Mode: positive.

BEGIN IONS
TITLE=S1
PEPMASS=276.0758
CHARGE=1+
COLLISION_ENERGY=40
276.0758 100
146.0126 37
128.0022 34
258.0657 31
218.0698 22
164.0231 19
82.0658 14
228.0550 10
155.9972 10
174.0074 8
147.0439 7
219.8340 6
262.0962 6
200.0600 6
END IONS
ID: Probably not a sample metabolite as such: calcium adduct ion, CaC9H18NO6+. Confidence 0.83. RT 5.1 min.

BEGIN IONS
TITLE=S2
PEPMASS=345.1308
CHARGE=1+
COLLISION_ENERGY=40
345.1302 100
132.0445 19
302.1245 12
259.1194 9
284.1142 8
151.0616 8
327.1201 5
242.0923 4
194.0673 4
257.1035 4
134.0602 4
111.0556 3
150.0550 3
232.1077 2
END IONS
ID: Mass differences fit H2O to 327.1201. Ranked ion formulas (unconfirmed): C15H17N6O4+ (score 0.65, explains 100%). The first would be C15H16N6O4 as [M+H]+. Assuming C15H17N6O4+: fragment formulas: 327.1201 C15H15N6O3+, 302.1245 C14H16N5O3+, 284.1142 C14H14N5O2+, 259.1194 C13H15N4O2+, 257.1035 C13H13N4O2+, 242.0923 C13H12N3O2+, 194.0673 C7H8N5O2+, 151.0616 C6H7N4O+, 150.0550 C8H8NO2+, 134.0602 C8H8NO+, 132.0445 C8H6NO+, 111.0556 C5H7N2O+. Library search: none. RT 5.1 min.

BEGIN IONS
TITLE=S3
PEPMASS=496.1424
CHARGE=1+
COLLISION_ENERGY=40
496.1431 100 C20H27NNaO12+ (precursor)
334.0899 6 C14H17NNaO7+
347.0952 4 C12H20NaO10+
363.0903 2 C12H20NaO11+
365.1045 2
367.1129 2 C13H21NO11+•
147.0446 2 C9H7O2+
201.0372 1 C6H10NaO6+
329.0858 1 C12H18NaO9+
303.0691 1 C10H16NaO9+
185.0424 1 C6H10NaO5+
218.7656 1
203.0539 1 C6H12NaO6+
190.0503 1 C10H8NO3+
END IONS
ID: Ion C20H27NNaO12+, likely [M+Na]+ of C20H27NO12; structure open. Likely class: Organooxygen compounds. Confidence 0.82. RT 5.1 min.

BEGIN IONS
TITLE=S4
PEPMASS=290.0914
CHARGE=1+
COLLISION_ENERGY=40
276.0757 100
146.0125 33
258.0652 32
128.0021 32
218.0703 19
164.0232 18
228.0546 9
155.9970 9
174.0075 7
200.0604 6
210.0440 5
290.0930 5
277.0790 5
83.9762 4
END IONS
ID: Reads as metal adduct ion. Confidence 0.86. RT 5.1 min.

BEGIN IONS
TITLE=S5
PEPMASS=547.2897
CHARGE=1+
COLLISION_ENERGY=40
547.2891 100 C29H40N4NaO5+ (precursor)
411.2371 7 C21H32N4NaO3+
401.2526 4 C20H34N4NaO3+
505.2771 3
300.9818 2
265.2002 2 C12H26N4NaO+
359.2408 2
382.2097 2 C20H29N3NaO3+
285.1206 2
423.2336 1 C28H29N3O+•
300.9403 1
369.2254 1 C19H30N4NaO2+
85.0287 1 C4H5O2+
169.0259 1 C9H6NaO2+
END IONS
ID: Tentatively COc1cc(C=CC(=O)N(CCCNCCCCNCCCN)C(=O)C=Cc2ccc(O)cc2)ccc1O or a related isomer (C29H40N4O5, [M+Na]+). This ion alone may not settle the call. Confidence 0.51. RT 5.1 min.

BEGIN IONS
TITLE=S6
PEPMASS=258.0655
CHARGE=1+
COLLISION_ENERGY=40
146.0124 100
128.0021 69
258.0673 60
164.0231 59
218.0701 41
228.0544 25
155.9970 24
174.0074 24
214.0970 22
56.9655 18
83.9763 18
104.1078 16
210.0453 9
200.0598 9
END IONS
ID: Probably not a sample metabolite as such: calcium adduct ion, CaC9H16NO5+. Confidence 0.90. RT 5.1 min.

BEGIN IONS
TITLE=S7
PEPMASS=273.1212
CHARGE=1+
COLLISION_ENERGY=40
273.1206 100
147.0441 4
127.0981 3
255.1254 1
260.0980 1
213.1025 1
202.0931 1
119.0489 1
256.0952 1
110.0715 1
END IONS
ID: Best ion formula, uncertain: C13H18N2NaO3+. This scan alone may not settle the call. RT 5.1 min.

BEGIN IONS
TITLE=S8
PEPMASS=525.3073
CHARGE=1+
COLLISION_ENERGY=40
525.3074 100 C29H41N4O5+ (precursor)
147.0441 67 C9H7O2+
112.1124 31 C7H14N+
177.0548 31 C10H9O3+
129.1388 27 C7H17N2+
234.1127 21 C13H16NO3+
145.0285 14 C9H5O2+
119.0493 12 C8H7O+
155.1181 11 C8H15N2O+
204.1022 10 C12H14NO2+
305.1859 9 C17H25N2O3+
84.0814 9 C5H10N+
98.0969 5 C6H12N+
375.2387 5 C20H31N4O3+
END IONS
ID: Tentatively COc1cc(C=CC(=O)N(CCCNCCCCNCCCN)C(=O)C=Cc2ccc(O)cc2)ccc1O or a related isomer (C29H40N4O5, [M+H]+). Confidence 0.52. RT 5.1 min.
Structure candidates for C29H40N4O5 [M+H]+, most likely first: 35% COc1cc(C=CC(=O)N(CCCNCCCCNCCCN)C(=O)C=Cc2ccc(O)cc2)ccc1O; 65% not listed

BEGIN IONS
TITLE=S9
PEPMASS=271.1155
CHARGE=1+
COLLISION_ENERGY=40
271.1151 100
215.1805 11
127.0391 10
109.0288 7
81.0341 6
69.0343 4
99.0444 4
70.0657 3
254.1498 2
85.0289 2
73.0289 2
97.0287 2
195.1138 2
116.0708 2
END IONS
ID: Low-mass fragments fit 116.0708 C5H10NO2+, 99.0444 C5H7O2+, 85.0289 C4H5O2+, 81.0341 C5H5O+, 73.0289 C3H5O2+, 70.0657 C4H8N+, 69.0343 C4H5O+. Often a marker: 70.0657 (proline immonium); isomers are possible. Formula: undetermined. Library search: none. RT 5.1 min.

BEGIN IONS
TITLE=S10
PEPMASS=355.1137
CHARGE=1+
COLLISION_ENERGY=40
221.0558 100 C10H9N2O4+
337.1028 72 C15H17N2O7+ (loss of H2O)
152.0710 27 C8H10NO2+
81.0342 25 C5H5O+
69.0342 24 C4H5O+
170.0814 16 C8H12NO3+
203.0449 15 C10H7N2O3+
99.0444 12 C5H7O2+
122.0604 11 C7H8NO+
300.9708 9
185.0814 9 C9H13O4+
71.0495 9 C4H7O+
181.0488 9
164.0706 9 C9H10NO2+
END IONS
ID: Best ion formula, uncertain: C15H19N2O8+. Confidence 0.50. The spectrum may be mixed. RT 5.1 min.

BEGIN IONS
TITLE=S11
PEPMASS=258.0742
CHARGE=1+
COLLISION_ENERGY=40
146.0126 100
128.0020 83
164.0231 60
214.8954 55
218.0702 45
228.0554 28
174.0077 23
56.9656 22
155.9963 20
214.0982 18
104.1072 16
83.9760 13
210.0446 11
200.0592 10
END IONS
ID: Low-mass fragments fit 104.1072 C5H14NO+. Often a marker: 104.1072 (choline); isomers are possible. Ranked ion formulas (unconfirmed): C7H17NO7P+ (score 0.16, explains 50%). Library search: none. The spectrum may be mixed. RT 5.1 min.

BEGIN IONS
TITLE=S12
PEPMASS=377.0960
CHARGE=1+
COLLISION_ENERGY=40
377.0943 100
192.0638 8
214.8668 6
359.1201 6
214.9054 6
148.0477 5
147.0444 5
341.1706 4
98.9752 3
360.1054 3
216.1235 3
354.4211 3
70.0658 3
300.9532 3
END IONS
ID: Low-mass fragments fit 70.0658 C4H8N+. Often a marker: 70.0658 (proline immonium); isomers are possible. Formula: undetermined. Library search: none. The spectrum may be mixed. RT 5.1 min.

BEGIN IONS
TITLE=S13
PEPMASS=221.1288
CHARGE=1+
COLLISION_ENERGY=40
221.1284 100 C12H17N2O2+ (precursor)
58.0659 26 C3H8N+
90.0554 13 C3H8NO2+
175.0869 9 C10H11N2O+ (loss of C2H6O)
203.1111 8
91.0588 6
158.0602 6 C10H8NO+ (loss of C2H9NO)
185.1005 5
130.0653 3 C9H8N+ (loss of C3H9NO2)
214.0378 3
125.0794 3
132.0446 2 C8H6NO+ (loss of C4H11NO)
72.0450 2 C3H6NO+
148.0757 2 C9H10NO+ (loss of C3H7NO)
END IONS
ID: Best ion formula, uncertain: C12H17N2O2+. This scan alone may not settle the call. Confidence 0.90. The spectrum may be mixed. RT 5.1 min.

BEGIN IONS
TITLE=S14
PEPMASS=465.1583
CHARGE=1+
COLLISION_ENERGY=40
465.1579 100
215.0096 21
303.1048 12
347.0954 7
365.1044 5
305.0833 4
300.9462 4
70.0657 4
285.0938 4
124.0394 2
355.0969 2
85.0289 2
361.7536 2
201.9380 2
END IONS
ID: Low-mass fragments fit 85.0289 C4H5O2+, 70.0657 C4H8N+. Often a marker: 70.0657 (proline immonium); isomers are possible. Ranked ion formulas (unconfirmed): C24H25N4O4S+ (score 0.17, explains 81%). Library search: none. RT 5.1 min.

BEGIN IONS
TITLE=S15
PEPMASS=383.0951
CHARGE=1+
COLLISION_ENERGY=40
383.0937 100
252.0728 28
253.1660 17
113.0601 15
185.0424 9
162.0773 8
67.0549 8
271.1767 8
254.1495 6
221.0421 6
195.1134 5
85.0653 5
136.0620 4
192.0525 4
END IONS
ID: Ion C15H20NaO10+, likely [M+Na]+ of C15H20O10; structure open. RT 5.1 min.

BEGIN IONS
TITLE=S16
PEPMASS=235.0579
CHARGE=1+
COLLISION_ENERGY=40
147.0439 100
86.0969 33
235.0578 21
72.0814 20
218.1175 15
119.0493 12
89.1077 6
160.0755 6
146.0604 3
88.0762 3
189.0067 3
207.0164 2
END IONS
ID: Low-mass fragments fit 86.0969 C5H12N+, 72.0814 C4H10N+. Often a marker: 86.0969 (leucine or isoleucine immonium); isomers are possible. Formula: undetermined. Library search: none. The spectrum may be mixed. RT 5.1 min.

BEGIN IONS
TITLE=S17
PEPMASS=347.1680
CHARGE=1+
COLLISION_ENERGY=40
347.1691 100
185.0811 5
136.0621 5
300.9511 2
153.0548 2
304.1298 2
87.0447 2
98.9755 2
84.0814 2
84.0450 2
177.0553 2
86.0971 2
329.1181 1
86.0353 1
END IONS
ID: Low-mass fragments fit 136.0621 C5H6N5+, 87.0447 C4H7O2+, 86.0971 C5H12N+, 84.0814 C5H10N+, 84.0450 C4H6NO+. Often a marker: 136.0621 (protonated adenine), 86.0971 (leucine or isoleucine immonium), 84.0814 (lysine or pipecolate immonium); isomers are possible. Formula: undetermined. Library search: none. RT 5.1 min.

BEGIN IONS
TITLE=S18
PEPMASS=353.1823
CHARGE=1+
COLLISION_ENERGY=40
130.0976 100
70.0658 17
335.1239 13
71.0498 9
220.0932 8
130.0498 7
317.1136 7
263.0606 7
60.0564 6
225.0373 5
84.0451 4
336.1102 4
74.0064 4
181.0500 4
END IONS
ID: Low-mass fragments fit 130.0976 C5H12N3O+, 130.0498 C5H8NO3+, 71.0498 C4H7O+, 70.0658 C4H8N+. Often a marker: 70.0658 (proline immonium); isomers are possible. Ranked ion formulas (unconfirmed): C16H25N4O5+ (score 0.35, explains 69%). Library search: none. The spectrum may be mixed. RT 5.1 min.

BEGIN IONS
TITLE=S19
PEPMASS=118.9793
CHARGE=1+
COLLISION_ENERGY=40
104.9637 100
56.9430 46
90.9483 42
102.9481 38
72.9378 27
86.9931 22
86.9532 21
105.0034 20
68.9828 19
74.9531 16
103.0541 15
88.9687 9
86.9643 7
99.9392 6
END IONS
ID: Reads as inorganic or metal-containing ion. Confidence 0.80. RT 5.1 min.

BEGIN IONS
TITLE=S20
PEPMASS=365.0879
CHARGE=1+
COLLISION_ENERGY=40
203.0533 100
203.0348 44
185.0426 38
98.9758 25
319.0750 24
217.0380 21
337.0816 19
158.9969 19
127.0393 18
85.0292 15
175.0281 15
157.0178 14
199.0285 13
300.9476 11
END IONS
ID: Mass differences fit C6H10O5 to 203.0348. Low-mass fragments fit 127.0393 C6H7O3+, 85.0292 C4H5O2+. Formula: undetermined. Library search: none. The spectrum may be mixed. RT 5.1 min.

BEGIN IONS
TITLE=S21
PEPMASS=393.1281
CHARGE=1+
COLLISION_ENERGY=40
393.1266 100 C16H22N2NaO8+ (precursor)
191.0704 55 C11H11O3+
112.1124 44 C7H14N+
129.1388 35 C7H17N2+
248.1288 24 C14H18NO3+
319.2017 19
84.0814 15 C5H10N+
136.0753 9 C8H10NO+
155.1183 9 C8H15N2O+
84.0451 9 C4H6NO+
204.0633 9 C9H11NNaO3+
163.0763 8 C10H11O2+
300.9533 8
70.0657 7 C4H8N+
END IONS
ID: Best ion formula, uncertain: C16H22N2NaO8+. This ion alone may not settle the call. Confidence 0.74. RT 5.1 min.

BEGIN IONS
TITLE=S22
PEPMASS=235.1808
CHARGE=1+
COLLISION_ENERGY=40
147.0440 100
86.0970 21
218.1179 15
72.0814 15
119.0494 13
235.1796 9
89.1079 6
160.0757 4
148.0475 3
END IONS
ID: Best ion formula, uncertain: C14H23N2O+. This scan alone may not settle the call. The spectrum may be mixed. RT 5.1 min.

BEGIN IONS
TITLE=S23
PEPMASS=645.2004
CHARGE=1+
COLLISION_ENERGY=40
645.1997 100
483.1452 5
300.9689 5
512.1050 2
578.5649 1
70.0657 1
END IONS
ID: Low-mass fragments fit 70.0657 C4H8N+. Often a marker: 70.0657 (proline immonium); isomers are possible. Formula: undetermined. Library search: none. RT 5.1 min.

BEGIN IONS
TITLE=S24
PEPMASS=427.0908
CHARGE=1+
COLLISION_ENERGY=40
185.0810 100 C9H13O4+
153.0546 42 C8H9O3+
125.0599 21 C7H9O2+
154.0625 14 C8H10O3+•
147.0029 10
103.0136 6
283.0779 6
110.0367 5
186.0856 5
170.0585 5
104.9930 4
345.1165 4
98.9757 4
139.0392 4
END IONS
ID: Best ion formula, uncertain: C15H23O12S+. Confidence 0.68. The spectrum may be mixed. RT 5.1 min.
Structure candidates for C15H22O12S [M+H]+, most likely first: 9% COc1cc(OC2OC(COS(=O)(=O)O)C(O)C(O)C2O)cc(OC)c1OC; 3% COc1cc(OC2OC(CO)C(OS(=O)(=O)O)C(O)C2O)cc(OC)c1OC (in silico); 88% not listed

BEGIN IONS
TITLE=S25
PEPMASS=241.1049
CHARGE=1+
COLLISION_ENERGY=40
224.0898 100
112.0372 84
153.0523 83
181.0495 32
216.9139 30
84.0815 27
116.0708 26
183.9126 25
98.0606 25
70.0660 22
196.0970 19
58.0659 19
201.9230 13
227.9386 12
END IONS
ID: Low-mass fragments fit 116.0708 C5H10NO2+, 98.0606 C5H8NO+, 84.0815 C5H10N+, 70.0660 C4H8N+, 58.0659 C3H8N+. Often a marker: 84.0815 (lysine or pipecolate immonium), 70.0660 (proline immonium); isomers are possible. Formula: undetermined. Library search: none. The spectrum may be mixed. RT 5.1 min.

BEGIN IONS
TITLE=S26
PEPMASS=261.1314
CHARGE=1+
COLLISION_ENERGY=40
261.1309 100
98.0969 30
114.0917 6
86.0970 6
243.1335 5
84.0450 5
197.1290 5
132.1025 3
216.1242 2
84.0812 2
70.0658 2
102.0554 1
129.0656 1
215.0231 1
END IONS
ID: Low-mass fragments fit 132.1025 C6H14NO2+, 114.0917 C6H12NO+, 98.0969 C6H12N+, 86.0970 C5H12N+, 84.0812 C5H10N+, 84.0450 C4H6NO+, 70.0658 C4H8N+. Often a marker: 86.0970 (leucine or isoleucine immonium), 84.0450 (glutamate or glutamine fragment); isomers are possible. Formula: undetermined. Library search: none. The spectrum may be mixed. RT 5.1 min.

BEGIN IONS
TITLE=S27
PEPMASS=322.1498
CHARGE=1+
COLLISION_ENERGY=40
177.0548 100 C10H9O3+
304.1393 58 C13H22NO7+ (loss of H2O)
145.0285 55 C9H5O2+
258.1339 44 C12H20NO5+ (loss of CH2O2 + H2O)
130.0976 43
276.1442 27 C12H22NO6+ (loss of CH2O2)
286.1283 25 C13H20NO6+ (loss of 2 H2O)
322.1499 24 C13H24NO8+ (precursor)
86.0968 17 C5H12N+
70.0658 16 C4H8N+
117.0340 12 C8H5O+
240.1239 11 C12H18NO4+ (loss of CH6O4)
128.1071 11 C7H14NO+
218.8689 9
END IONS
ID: Ion C13H24NO8+, likely [M+H]+ of C13H23NO8; structure open. Confidence 0.90. RT 5.1 min.

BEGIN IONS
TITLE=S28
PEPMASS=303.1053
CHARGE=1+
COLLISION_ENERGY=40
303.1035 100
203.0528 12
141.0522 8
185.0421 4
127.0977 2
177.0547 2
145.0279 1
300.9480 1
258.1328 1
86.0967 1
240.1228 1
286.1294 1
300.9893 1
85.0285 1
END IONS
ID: Mass differences fit C6H10O5 to 141.0522. Low-mass fragments fit 127.0977 C5H11N4+, 86.0967 C5H12N+. Ranked ion formulas (unconfirmed): C11H20NaO8+ (score 0.41, explains 56%). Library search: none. RT 5.1 min.

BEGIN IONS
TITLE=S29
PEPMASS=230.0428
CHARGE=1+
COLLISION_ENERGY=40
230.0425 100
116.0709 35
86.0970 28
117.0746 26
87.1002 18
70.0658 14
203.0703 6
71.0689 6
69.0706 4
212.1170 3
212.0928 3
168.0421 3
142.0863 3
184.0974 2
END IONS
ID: Low-mass fragments fit 116.0709 C5H10NO2+, 70.0658 C4H8N+. Often a marker: 70.0658 (proline immonium); isomers are possible. Formula: undetermined. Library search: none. RT 5.1 min.

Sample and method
Sample origin: Triticum aestivum
Instrument: Thermo Q Exactive HF-X Orbitrap
Strain: Zhengmai 7698
Material: grain
Method: positive polarity, C18
Extract: 80% methanol
This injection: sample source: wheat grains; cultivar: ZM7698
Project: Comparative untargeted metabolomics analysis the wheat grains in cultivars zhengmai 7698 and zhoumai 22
